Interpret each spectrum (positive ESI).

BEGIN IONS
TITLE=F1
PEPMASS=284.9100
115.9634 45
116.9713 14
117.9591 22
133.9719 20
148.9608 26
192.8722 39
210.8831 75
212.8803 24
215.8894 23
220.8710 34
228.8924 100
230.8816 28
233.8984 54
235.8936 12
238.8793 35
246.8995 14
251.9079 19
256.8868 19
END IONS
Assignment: Reads as inorganic or metal-containing ion. Retention time: 617 s.

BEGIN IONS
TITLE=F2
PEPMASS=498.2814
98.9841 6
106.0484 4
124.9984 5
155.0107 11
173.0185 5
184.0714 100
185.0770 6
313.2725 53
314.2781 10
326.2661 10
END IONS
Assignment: A weak lead: LPS 16:0, C22H44NO9P, [M+H]+. Retention time: 382 s.
Annotated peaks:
  98.9841 H4O4P+
  106.0484 C3H8NO3+
  124.9984 C2H6O4P+
  173.0185 C3H10O6P+
  184.0714 C5H15NO4P+
  313.2725 C19H37O3+ loss of C3H8NO6P
  326.2661 C19H36NO3+ loss of C3H9O6P

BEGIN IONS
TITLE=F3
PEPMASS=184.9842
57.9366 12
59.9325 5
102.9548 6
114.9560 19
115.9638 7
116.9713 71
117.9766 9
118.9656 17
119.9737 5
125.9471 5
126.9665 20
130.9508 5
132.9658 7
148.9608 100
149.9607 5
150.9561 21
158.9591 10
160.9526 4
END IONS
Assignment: Reads as inorganic or metal-containing ion. Retention time: 712 s.

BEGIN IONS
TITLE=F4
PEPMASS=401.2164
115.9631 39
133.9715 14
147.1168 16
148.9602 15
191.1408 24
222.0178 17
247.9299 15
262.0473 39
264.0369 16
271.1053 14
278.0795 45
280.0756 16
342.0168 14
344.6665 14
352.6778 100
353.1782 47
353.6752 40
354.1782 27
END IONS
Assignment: Reads as metal adduct ion. Retention time: 684 s.

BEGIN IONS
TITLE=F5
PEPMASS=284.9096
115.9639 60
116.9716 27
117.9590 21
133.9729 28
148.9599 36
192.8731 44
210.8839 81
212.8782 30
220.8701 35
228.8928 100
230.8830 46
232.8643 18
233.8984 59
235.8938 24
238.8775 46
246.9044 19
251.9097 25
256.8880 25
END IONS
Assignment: Reads as inorganic or metal-containing ion. Retention time: 640 s.

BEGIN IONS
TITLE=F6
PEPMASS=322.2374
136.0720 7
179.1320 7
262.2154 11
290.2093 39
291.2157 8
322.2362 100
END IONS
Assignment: [M+H]+ of C19H31NO3; a weak lead is methyl 12-(5-hydroxy-6-methyl-2-pyridinyl)dodecanoate, COC(=O)CCCCCCCCCCCc1ccc(O)c(C)n1 or something close to it. Retention time: 286 s.
Chance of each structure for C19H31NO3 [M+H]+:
  methyl 12-(5-hydroxy-6-methyl-2-pyridinyl)dodecanoate, COC(=O)CCCCCCCCCCCc1ccc(O)c(C)n1, p=27%
  other, p=73%
Annotated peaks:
  262.2154 C17H28NO+ loss of C2H4O2
  290.2093 C18H28NO2+ loss of CH4O
  322.2362 C19H32NO3+ precursor

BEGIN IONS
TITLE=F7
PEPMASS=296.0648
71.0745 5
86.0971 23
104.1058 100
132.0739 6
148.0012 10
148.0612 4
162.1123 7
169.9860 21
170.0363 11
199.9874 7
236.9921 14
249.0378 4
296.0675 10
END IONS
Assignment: [M+K]+ of C8H20NO6P, probably Glycero-3-phosphocholine, C[N+](C)(C)CCOP(=O)([O-])OCC(O)CO. Likely class: Glycerophospholipids. Retention time: 14 s.
Chance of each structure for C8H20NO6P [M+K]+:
  Glycero-3-phosphocholine, C[N+](C)(C)CCOP(=O)([O-])OCC(O)CO, p=80%
  other, p=20%
Annotated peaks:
  86.0971 C5H12N+
  104.1058 C5H14NO+ choline
  162.1123 C7H16NO3+ loss of CH4KO3P
  199.9874 C5H8KNO3P+ loss of C3H12O3
  236.9921 C5H11KO6P+ from *CCOP(=O)([O-])OCC(O)CO
  296.0675 C8H20KNO6P+ precursor

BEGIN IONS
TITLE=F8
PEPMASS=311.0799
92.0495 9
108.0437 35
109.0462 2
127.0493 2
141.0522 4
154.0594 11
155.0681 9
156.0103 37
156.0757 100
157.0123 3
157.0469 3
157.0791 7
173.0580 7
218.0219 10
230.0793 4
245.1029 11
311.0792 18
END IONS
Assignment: [M+H]+ of C12H14N4O4S, probably Sulfadimethoxine, COc1cc(NS(=O)(=O)c2ccc(N)cc2)nc(OC)n1. Likely class: Benzene and substituted derivatives. Retention time: 233 s.
Chance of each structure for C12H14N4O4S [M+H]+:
  Sulfadimethoxine, COc1cc(NS(=O)(=O)c2ccc(N)cc2)nc(OC)n1, p=79%
  sulphamoprine, COc1cc(OC)nc(NS(=O)(=O)c2ccc(N)cc2)n1, p=9%
  Sulfadoxine, COc1ncnc(NS(=O)(=O)c2ccc(N)cc2)c1OC, p=5%
  other, p=7%
Annotated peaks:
  92.0495 C6H6N+ from *c1ccc(N)cc1
  108.0437 C6H6NO+
  154.0594 C6H8N3O2+ from *Nc1cc(OC)nc(OC)n1
  156.0103 C6H6NO2S+ from *S(=O)(=O)c1ccc(N)cc1
  156.0757 C6H10N3O2+ from *Nc1cc(OC)nc(OC)n1
  218.0219 C6H8N3O4S+ from *S(=O)(=O)Nc1cc(OC)nc(OC)n1
  245.1029 C12H13N4O2+ loss of H2O2S
  311.0792 C12H15N4O4S+ precursor

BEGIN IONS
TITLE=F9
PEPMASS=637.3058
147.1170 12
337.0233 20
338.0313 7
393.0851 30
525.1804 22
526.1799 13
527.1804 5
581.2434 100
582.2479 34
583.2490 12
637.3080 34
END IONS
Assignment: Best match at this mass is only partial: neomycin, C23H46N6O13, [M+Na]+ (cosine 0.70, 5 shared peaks). Tentative formulas, best first: C27H50NaO15+ (95% of fragment height). Mass differences fit C4H8 to 581.2434. Retention time: 497 s.

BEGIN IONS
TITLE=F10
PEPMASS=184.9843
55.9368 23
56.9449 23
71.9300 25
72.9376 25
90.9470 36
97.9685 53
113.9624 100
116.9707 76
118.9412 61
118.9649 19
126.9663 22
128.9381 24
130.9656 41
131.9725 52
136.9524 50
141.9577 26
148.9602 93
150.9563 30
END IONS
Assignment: Reads as inorganic or metal-containing ion. This scan alone may not settle the call. Retention time: 735 s.

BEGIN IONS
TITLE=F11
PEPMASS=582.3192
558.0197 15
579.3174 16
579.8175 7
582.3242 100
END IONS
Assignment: Best ion formula, uncertain: C31H42N5O6+. What was isolated is the M+2 isotope of that ion. Retention time: 241 s.

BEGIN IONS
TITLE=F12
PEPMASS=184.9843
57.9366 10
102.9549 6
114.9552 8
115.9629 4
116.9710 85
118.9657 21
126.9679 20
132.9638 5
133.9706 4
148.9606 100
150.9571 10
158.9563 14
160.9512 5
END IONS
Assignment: Reads as inorganic or metal-containing ion. Retention time: 680 s.

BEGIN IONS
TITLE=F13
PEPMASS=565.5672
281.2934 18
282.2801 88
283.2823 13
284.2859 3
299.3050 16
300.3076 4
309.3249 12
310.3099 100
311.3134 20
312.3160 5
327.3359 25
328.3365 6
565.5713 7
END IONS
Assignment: [M+H]+ of C36H72N2O2; probably N-[2-(hexadecanoylamino)ethyl]octadecanamide, CCCCCCCCCCCCCCCCCC(=O)NCCNC(=O)CCCCCCCCCCCCCCC or a near isomer. Likely class: Fatty Acyls. Retention time: 568 s.
Chance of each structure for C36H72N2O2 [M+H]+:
  N-[2-(hexadecanoylamino)ethyl]octadecanamide, CCCCCCCCCCCCCCCCCC(=O)NCCNC(=O)CCCCCCCCCCCCCCC, p=73%
  other, p=27%
Annotated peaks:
  281.2934 C18H37N2+
  282.2801 C18H36NO+
  299.3050 C18H39N2O+
  309.3249 C20H41N2+
  310.3099 C20H40NO+
  327.3359 C20H43N2O+

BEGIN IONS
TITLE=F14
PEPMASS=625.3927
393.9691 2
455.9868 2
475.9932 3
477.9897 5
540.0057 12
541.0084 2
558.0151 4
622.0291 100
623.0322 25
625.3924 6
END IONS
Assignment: Best ion formula, uncertain: C32H58NaO10+. This ion alone may not settle the call. Much of the strong signal is not assigned to this ion. Retention time: 403 s.

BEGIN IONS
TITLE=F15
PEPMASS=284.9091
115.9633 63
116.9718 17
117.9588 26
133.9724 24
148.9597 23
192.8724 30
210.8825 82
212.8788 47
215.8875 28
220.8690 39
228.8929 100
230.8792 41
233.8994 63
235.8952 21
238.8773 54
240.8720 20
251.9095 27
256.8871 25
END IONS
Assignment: Reads as inorganic or metal-containing ion. Retention time: 673 s.

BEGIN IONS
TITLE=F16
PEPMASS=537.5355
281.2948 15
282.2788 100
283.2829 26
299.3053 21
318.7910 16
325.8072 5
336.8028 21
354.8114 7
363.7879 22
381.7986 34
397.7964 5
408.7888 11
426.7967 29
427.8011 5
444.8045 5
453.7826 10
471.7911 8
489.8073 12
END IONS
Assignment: [M+H]+ of C34H68N2O2; a weak lead is N-[2-(hexadecanoylamino)ethyl]hexadecanamide, CCCCCCCCCCCCCCCC(=O)NCCNC(=O)CCCCCCCCCCCCCCC or something close to it. Much of the strong signal is not assigned to this ion. Retention time: 683 s.

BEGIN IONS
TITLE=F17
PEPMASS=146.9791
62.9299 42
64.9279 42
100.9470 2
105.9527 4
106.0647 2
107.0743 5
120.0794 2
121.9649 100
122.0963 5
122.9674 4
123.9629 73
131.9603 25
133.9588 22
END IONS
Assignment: Reads as inorganic or metal-containing ion. Retention time: 729 s.

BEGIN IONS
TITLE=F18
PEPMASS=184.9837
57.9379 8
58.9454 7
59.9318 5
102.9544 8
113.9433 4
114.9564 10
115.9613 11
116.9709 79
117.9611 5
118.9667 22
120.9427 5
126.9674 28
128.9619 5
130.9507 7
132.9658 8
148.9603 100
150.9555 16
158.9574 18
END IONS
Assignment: Reads as inorganic or metal-containing ion. Retention time: 647 s.

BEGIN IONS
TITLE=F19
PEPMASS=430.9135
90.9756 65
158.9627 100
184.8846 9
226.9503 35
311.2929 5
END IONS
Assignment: Reads as inorganic or metal-containing ion. Retention time: 729 s.

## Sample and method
Sample origin: Mus musculus
Instrument: impact
Preparation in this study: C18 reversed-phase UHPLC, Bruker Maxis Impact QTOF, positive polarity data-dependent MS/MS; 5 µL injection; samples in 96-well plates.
Study design: Untargeted LC-MS/MS metabolomics of a large set of mouse-derived samples arranged in 96-well plates, with solvent blanks, 50% methanol controls and standard mix QCs.
Method: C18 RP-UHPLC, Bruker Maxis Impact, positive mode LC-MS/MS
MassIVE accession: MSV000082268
